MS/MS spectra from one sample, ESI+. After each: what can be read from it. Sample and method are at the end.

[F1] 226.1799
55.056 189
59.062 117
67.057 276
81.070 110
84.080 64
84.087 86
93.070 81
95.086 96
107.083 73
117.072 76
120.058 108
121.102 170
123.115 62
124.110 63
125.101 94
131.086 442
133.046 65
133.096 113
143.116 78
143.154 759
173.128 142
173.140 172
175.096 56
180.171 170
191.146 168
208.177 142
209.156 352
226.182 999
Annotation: Small ions: 95.086 C7H11+, 93.070 C7H9+, 84.080 C5H10N+, 81.070 C6H9+. Observed at 181 s.

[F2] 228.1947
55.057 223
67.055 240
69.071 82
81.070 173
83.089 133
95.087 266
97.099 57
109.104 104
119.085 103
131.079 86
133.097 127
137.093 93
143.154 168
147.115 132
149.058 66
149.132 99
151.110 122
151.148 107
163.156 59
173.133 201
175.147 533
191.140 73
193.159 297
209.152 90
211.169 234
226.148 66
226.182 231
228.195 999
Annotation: The ion is C13H26NO2+. Observed at 181 s.

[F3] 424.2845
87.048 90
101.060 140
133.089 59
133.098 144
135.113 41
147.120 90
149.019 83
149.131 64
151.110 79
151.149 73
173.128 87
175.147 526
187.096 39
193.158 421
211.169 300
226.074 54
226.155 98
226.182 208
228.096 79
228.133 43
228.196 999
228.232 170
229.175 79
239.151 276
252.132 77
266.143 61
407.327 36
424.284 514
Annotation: Ion formula probably C27H38NO3+. (p = 0.81). Observed at 181 s.
Peak formulas, by exact mass: 101.060 C5H9O2+ | 149.131 C11H17+ | 151.149 C11H19+ | 175.147 C13H19+ | 193.158 C13H21O+ | 211.169 C13H23O2+ | 228.196 C13H26NO2+ | 228.232 C14H30NO+ | 424.284 precursor

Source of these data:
Sample origin: Mus musculus
Sample: method: QTOF positive mode; material: lipid standards; run type: standard
Title: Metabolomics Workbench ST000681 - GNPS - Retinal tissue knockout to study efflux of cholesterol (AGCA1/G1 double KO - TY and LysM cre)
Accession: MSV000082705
